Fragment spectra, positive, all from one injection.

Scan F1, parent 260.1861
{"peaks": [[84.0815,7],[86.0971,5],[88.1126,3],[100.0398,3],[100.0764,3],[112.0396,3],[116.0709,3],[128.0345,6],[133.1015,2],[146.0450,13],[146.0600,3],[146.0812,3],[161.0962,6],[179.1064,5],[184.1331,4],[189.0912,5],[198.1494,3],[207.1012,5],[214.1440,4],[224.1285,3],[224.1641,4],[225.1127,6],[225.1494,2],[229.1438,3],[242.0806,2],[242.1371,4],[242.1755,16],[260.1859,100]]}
Tentative composition C13H26NO4+. Estimated probability 0.69. It comes off at 204 s.
Peaks: 260.1859 C13H26NO4+ precursor; 242.1755 C13H24NO3+; 229.1438 C12H21O4+; 225.1494 C13H21O3+; 224.1641 C13H22NO2+; 214.1440 C11H20NO3+; 198.1494 C11H20NO2+; 184.1331 C10H18NO2+; 179.1064 C11H15O2+; 161.0962 C11H13O+; 146.0812 C6H12NO3+; 146.0450 C5H8NO4+; 133.1015 C10H13+; 128.0345 C5H6NO3+; 116.0709 C5H10NO2+; 112.0396 C5H6NO2+; 100.0764 C5H10NO+; 100.0398 C4H6NO2+; 88.1126 C5H14N+; 86.0971 C5H12N+; 84.0815 C5H10N+

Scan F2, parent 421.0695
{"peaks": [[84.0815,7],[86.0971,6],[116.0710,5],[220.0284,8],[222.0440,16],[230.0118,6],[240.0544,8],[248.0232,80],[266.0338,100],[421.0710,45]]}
Fragments with one fitting formula: 116.0710 C5H10NO2+, 86.0971 C5H12N+, 84.0815 C5H10N+. Candidate ion formulas, none certain: C18H17N2O8S+, score 0.42. It comes off at 204 s.

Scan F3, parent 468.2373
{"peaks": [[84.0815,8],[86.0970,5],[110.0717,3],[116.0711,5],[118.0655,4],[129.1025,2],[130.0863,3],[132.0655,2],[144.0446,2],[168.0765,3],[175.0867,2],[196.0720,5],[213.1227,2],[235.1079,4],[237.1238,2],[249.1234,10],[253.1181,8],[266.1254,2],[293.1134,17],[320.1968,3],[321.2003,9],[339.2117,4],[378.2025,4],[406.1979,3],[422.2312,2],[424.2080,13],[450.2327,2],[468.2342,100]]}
Fragments with one fitting formula: 168.0765 C7H10N3O2+, 132.0655 C5H10NO3+, 129.1025 C6H13N2O+, 118.0655 C8H8N+, 116.0711 C5H10NO2+, 110.0717 C5H8N3+, 86.0970 C5H12N+, 84.0815 C5H10N+. Candidate ion formulas, none certain: C23H38N3O3S2+, score 0.09. It comes off at 204 s.

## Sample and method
Sample origin: Mus musculus
Acquired on: Q Exactive
Study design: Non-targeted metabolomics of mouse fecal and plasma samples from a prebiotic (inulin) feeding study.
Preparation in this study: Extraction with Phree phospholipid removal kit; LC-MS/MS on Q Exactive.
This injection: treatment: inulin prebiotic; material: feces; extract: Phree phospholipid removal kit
Data set: Plasma and Fecal Samples
Keywords: metabolomics, plasma
